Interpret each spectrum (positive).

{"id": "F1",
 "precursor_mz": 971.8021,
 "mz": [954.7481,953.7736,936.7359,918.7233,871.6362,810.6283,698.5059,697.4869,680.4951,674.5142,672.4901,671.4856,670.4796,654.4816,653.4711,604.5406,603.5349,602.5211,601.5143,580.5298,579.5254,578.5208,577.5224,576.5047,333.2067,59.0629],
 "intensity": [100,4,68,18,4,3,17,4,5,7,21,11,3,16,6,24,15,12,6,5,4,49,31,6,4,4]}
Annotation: Tentative composition C62H108NaO6+. Eluted at 8.7 min.

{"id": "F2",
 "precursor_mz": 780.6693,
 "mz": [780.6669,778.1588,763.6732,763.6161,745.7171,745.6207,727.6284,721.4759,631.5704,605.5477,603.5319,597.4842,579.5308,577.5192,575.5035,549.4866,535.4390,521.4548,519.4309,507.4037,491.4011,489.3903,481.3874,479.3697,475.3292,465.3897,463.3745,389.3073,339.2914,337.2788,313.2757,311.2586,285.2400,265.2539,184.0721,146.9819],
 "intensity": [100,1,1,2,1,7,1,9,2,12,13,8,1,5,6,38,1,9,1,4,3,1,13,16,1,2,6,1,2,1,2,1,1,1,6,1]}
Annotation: Likely formula C47H86O7 ([M+NH4]+, ion C47H90NO7+). Eluted at 8.7 min.
Annotated peaks: m/z 184.0721 C9H12O4+• | m/z 481.3874 C29H53O5+ | m/z 507.4037 C31H55O5+ | m/z 521.4548 C33H61O4+ | m/z 549.4866 C35H65O4+ | m/z 575.5035 C37H67O4+ | m/z 577.5192 C37H69O4+ | m/z 603.5319 C39H71O4+ | m/z 605.5477 C39H73O4+ | m/z 780.6669 precursor

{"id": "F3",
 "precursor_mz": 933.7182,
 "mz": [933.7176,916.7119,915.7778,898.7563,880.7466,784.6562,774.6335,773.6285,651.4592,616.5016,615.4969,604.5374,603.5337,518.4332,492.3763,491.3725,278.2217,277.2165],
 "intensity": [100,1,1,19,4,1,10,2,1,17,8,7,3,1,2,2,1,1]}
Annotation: Tentative composition C57H98NaO8+. Another ion of the same compound would help confirm this. Eluted at 8.7 min.
Annotated peaks: m/z 277.2165 C18H29O2+ | m/z 933.7176 precursor

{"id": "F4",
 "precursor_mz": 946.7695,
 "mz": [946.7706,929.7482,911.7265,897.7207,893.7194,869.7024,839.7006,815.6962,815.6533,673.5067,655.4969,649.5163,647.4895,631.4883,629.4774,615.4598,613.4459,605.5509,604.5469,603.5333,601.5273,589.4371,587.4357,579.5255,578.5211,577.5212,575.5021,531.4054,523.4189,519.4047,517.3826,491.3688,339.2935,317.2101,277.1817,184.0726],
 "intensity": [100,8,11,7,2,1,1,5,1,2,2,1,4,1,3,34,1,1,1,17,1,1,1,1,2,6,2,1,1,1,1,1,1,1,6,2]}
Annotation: Tentative composition C57H104NO9+. Another ion of the same compound would help confirm this. Eluted at 8.7 min.
Annotated peaks: m/z 277.1817 C20H23N+• | m/z 575.5021 C37H67O4+ | m/z 577.5212 C37H69O4+ | m/z 603.5333 C39H71O4+ | m/z 615.4598 C38H63O6+ | m/z 629.4774 C39H65O6+ | m/z 647.4895 C39H67O7+ | m/z 673.5067 C41H69O7+ | m/z 893.7194 C57H97O7+ | m/z 897.7207 C56H97O8+ | m/z 929.7482 C57H101O9+ | m/z 946.7706 precursor

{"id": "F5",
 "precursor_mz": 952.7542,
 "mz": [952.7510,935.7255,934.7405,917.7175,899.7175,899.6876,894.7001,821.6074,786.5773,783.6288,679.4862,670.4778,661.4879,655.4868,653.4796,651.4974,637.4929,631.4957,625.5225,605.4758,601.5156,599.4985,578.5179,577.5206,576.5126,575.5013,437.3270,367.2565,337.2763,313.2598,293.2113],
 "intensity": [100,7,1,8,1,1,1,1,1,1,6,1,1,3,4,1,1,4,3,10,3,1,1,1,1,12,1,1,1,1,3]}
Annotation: Neutral losses: NH3 to 935.7255, H2O + NH3 to 917.7175. Eluted at 8.7 min.

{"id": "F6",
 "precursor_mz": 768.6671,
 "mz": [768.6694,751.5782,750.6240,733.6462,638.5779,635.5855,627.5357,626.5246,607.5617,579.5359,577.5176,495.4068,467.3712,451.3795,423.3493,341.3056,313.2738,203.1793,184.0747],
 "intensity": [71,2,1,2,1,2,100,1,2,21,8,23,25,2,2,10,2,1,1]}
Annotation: Tentative composition C46H90NO7+. Eluted at 8.8 min.

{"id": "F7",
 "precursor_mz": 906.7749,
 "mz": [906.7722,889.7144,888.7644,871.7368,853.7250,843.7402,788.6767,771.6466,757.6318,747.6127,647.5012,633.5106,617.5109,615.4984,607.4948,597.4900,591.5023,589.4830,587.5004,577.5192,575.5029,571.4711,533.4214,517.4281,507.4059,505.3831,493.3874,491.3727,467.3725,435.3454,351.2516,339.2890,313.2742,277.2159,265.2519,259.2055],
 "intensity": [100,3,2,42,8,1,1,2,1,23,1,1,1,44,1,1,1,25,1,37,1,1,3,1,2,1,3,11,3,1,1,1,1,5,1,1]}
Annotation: Ion formula C55H104NO8+; adduct and structure open. Eluted at 8.8 min.
Annotated peaks: m/z 277.2159 C18H29O2+ | m/z 467.3725 C28H51O5+ | m/z 491.3727 C30H51O5+ | m/z 493.3874 C30H53O5+ | m/z 507.4059 C31H55O5+ | m/z 533.4214 C33H57O5+ | m/z 577.5192 C37H69O4+ | m/z 589.4830 C37H65O5+ | m/z 747.6127 C46H83O7+ | m/z 853.7250 C55H97O6+ | m/z 871.7368 C55H99O7+ | m/z 906.7722 precursor

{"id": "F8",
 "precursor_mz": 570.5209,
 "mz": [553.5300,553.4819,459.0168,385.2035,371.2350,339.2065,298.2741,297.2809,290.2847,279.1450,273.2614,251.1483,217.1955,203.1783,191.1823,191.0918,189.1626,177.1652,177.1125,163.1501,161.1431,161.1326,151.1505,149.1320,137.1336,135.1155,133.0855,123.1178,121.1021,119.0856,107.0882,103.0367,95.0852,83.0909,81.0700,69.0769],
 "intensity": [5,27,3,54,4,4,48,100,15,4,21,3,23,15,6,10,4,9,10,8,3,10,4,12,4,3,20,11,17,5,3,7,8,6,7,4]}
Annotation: Small ions: 161.1326 C12H17+, 149.1320 C11H17+, 123.1178 C9H15+, 121.1021 C9H13+, 95.0852 C7H11+, 81.0700 C6H9+. Eluted at 8.8 min.

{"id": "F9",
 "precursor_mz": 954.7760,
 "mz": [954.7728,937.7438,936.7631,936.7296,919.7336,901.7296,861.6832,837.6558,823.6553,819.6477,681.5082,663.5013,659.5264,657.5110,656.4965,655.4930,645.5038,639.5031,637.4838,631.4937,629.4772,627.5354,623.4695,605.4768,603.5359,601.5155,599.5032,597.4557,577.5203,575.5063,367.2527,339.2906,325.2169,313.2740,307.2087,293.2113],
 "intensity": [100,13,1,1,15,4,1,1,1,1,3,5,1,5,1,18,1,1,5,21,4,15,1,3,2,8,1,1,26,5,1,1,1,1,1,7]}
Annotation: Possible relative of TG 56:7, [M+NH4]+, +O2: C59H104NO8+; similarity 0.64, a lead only. Eluted at 8.8 min.

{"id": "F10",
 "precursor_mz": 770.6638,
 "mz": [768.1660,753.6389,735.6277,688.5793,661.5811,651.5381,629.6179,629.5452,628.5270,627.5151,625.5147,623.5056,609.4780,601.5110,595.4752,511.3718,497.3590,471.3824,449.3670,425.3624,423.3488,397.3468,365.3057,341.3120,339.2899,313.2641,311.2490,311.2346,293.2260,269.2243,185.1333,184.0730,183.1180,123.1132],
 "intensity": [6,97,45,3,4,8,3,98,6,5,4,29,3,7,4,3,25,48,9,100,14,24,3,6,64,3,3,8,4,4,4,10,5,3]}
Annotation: Tentative composition C49H88NO5+. Eluted at 8.8 min.
Annotated peaks: m/z 339.2899 C21H39O3+ | m/z 397.3468 C28H45O+ | m/z 423.3488 C26H47O4+ | m/z 425.3624 C26H49O4+ | m/z 471.3824 C31H51O3+ | m/z 628.5270 C40H70NO4+ | m/z 735.6277 C49H83O4+ | m/z 753.6389 C49H85O5+

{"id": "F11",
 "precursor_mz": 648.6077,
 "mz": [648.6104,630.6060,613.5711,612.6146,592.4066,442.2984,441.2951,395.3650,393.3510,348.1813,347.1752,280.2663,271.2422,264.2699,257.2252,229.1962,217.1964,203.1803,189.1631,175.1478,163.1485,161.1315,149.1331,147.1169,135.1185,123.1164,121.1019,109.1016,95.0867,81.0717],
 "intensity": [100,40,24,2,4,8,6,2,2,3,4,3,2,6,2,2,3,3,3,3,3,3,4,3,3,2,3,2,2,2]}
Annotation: Neutral losses: H2O + NH3 to 613.5711. Small ions: 163.1485 C12H19+, 149.1331 C11H17+, 147.1169 C11H15+, 123.1164 C9H15+, 121.1019 C9H13+, 109.1016 C8H13+. Eluted at 8.9 min.

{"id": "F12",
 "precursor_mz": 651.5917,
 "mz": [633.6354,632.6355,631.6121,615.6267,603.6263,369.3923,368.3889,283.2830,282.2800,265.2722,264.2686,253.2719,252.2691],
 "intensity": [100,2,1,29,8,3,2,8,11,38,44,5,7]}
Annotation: Ion formula C41H79O5+; adduct and structure open. Another ion of the same compound would help confirm this. Some main peaks are unassigned, so the spectrum may be mixed. Eluted at 8.9 min.

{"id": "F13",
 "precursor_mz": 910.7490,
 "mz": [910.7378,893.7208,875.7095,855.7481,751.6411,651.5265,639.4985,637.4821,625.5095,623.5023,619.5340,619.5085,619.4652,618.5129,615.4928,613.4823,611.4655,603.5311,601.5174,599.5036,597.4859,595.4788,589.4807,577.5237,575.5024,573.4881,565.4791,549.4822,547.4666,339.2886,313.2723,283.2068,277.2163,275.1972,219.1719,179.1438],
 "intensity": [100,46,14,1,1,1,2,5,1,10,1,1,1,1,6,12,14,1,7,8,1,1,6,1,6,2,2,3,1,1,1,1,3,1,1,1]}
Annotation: Likely formula C57H96O7 ([M+NH4]+, ion C57H100NO7+). Eluted at 9.0 min.
Annotated peaks: m/z 277.2163 C18H29O2+ | m/z 573.4881 C37H65O4+ | m/z 575.5024 C37H67O4+ | m/z 589.4807 C37H65O5+ | m/z 599.5036 C39H67O4+ | m/z 601.5174 C39H69O4+ | m/z 611.4655 C39H63O5+ | m/z 613.4823 C39H65O5+ | m/z 623.5023 C41H67O4+ | m/z 637.4821 C41H65O5+ | m/z 875.7095 C57H95O6+ | m/z 893.7208 C57H97O7+

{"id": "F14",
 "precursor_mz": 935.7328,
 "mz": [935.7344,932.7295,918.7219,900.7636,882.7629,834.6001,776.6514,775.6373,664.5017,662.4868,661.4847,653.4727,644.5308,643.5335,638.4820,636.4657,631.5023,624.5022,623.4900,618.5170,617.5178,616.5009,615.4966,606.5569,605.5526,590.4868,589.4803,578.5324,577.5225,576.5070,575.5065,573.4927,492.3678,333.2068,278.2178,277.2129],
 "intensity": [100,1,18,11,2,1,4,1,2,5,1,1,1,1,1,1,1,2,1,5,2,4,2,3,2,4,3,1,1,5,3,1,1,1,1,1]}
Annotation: Ion formula C57H100NaO8+; adduct and structure open. Another ion of the same compound would help confirm this. Eluted at 9.0 min.
Annotated peaks: m/z 277.2129 C16H30NaO2+ | m/z 575.5065 C37H67O4+ | m/z 605.5526 C39H73O4+ | m/z 617.5178 C39H69O5+ | m/z 623.4900 C37H67O7+ | m/z 643.5335 C41H71O5+ | m/z 662.4868 C41H67NaO5+• | m/z 935.7344 precursor

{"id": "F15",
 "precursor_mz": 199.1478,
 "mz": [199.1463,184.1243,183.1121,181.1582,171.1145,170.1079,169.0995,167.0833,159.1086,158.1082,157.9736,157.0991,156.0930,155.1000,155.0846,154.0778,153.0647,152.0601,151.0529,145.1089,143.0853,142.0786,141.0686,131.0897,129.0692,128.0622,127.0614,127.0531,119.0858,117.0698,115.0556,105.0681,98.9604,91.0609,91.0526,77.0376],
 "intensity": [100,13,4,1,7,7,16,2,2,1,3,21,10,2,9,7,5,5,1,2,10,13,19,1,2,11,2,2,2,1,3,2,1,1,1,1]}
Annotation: Neutral losses: C4H8 to 143.0853. Small ions: 143.0853 C11H11+, 129.0692 C10H9+, 119.0858 C9H11+. Eluted at 9.1 min.

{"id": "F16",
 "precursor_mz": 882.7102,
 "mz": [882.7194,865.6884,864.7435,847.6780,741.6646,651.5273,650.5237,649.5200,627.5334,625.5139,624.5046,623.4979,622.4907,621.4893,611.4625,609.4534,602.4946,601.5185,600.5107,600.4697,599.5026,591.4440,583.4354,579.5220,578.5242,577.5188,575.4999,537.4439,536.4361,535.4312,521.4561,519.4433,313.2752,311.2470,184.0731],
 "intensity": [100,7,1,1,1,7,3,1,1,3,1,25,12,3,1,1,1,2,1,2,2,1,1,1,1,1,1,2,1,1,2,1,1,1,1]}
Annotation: Tentative composition C53H97NNaO7+. Another ion of the same compound would help confirm this. Eluted at 9.1 min.
Annotated peaks: m/z 184.0731 C10H11NNaO+ | m/z 622.4907 C39H67NaO4+• | m/z 623.4979 C39H68NaO4+ | m/z 625.5139 C39H70NaO4+ | m/z 650.5237 C41H71NaO4+• | m/z 865.6884 C53H94NaO7+ | m/z 882.7194 precursor

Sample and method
Organism or sample type: Mus musculus
Study design: Mice fed a 5% ethanol diet for 10 days were injected with adenovirus expressing shRNA against Bmal1 or a control shRNA (Lacz) to test how Bmal1 knockdown affects liver metabolism. Liver tissue from each group was pooled. Pooled plasma, lipid standards and pooled experiment samples served as QC and standards.
This injection: material: liver tissue (pooled); method: positive mode; genotype: Bmal1 knockdown (shBmal1 adenovirus); treatment: 5% ethanol diet, 10 days
Data set: Metabolomics Workbench ST000674 - GNPS - Bmal1-ethanol based diet and liver injury
